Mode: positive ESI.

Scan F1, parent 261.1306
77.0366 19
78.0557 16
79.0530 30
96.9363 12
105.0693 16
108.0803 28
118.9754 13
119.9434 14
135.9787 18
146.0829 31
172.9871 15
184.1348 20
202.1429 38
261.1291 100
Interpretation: No confident formula. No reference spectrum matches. Retention time: 15.9 min.

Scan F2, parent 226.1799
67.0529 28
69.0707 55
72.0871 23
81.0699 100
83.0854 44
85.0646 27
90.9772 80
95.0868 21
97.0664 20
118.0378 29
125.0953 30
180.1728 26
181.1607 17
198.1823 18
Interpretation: Ion formula C13H24NO2+; adduct and structure open. Retention time: 15.7 min.

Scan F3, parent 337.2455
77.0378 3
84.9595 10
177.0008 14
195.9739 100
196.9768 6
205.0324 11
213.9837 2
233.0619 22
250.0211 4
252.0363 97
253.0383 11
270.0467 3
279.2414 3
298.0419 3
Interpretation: Ion formula probably C17H34N2NaO3+. Another ion of the same compound would help confirm this. Much of the strong signal is not assigned to this ion. Retention time: 15.7 min.

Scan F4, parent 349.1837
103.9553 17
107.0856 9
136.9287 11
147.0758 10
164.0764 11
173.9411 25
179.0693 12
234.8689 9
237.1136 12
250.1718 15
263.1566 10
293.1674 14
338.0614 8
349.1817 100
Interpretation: No confident formula. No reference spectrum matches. Retention time: 16.0 min.

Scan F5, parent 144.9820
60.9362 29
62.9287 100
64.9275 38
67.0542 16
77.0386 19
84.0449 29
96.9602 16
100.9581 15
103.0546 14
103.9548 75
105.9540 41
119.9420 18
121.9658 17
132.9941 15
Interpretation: Reads as inorganic or metal-containing ion. Confidence 0.65. Retention time: 16.0 min.

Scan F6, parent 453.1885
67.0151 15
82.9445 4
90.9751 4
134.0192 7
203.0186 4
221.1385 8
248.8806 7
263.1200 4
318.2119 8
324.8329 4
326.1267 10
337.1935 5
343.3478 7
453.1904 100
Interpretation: Ion formula probably C24H30NaO7+. This scan alone may not settle the call. Retention time: 15.9 min.

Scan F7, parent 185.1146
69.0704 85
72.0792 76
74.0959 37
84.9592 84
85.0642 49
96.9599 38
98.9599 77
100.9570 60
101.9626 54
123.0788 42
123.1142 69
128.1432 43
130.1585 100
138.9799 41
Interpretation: No confident formula. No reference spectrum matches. Retention time: 15.9 min.

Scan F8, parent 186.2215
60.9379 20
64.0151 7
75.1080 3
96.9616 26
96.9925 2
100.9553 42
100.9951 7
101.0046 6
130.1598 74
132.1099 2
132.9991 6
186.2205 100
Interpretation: Precursor loses C4H8 to 130.1598. Ion formula C12H28N+; adduct and structure open. This scan alone may not settle the call. Retention time: 15.8 min.

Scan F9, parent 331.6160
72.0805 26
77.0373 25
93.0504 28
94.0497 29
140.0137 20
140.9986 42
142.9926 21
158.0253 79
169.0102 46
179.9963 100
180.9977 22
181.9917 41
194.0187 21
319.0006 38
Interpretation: No confident formula. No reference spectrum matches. Retention time: 15.8 min.

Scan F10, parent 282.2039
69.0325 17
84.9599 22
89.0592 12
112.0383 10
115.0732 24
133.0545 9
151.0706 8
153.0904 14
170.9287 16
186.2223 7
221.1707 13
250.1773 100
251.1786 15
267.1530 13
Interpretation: Precursor loses CH4O to 250.1773. No confident formula. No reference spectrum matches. Retention time: 16.1 min.

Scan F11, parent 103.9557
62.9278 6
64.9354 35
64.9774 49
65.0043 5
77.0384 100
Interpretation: Reads as inorganic or metal-containing ion. This scan alone may not settle the call. Confidence 0.77. Retention time: 15.9 min.

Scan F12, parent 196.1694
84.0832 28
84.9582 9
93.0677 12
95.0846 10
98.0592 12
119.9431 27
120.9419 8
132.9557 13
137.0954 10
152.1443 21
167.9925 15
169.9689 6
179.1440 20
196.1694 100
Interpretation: Precursor loses C3H9N to 137.0954. Peaks explained: 137.0954 C9H13O+, 98.0592 C5H8NO+, 95.0846 C7H11+. Ion formula probably C12H22NO+. Retention time: 16.0 min.

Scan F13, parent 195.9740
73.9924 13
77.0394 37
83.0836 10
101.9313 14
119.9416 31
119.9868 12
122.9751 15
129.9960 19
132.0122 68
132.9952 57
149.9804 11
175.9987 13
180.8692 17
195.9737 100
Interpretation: No confident formula. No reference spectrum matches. Retention time: 15.8 min.

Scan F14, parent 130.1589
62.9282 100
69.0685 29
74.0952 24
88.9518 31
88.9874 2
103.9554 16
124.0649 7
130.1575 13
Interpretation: Ion formula probably C8H20N+. Much of the strong signal is not assigned to this ion. Retention time: 15.9 min.

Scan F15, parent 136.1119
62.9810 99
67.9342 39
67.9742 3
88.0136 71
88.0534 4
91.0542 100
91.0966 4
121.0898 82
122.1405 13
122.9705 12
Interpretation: Precursor loses C2H7N to 91.0542. No confident formula. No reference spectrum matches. Retention time: 15.9 min.

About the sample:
Organism or sample type: Homo sapiens
MS platform: 6540 Q-TOF LC/MS
Preparation in this study: Intracellular metabolites extracted with cold acetonitrile/water and methanol:ACN:water; HSS T3 C18 reversed-phase UPLC, Agilent 6540 Q-TOF, positive mode, data-dependent MS/MS.
Sample metadata: material: MAIT cells (CD161+ TCR Va7.2+), intracellular extract; time: 16 h; treatment: IL-12/IL-18 cytokines
Dataset: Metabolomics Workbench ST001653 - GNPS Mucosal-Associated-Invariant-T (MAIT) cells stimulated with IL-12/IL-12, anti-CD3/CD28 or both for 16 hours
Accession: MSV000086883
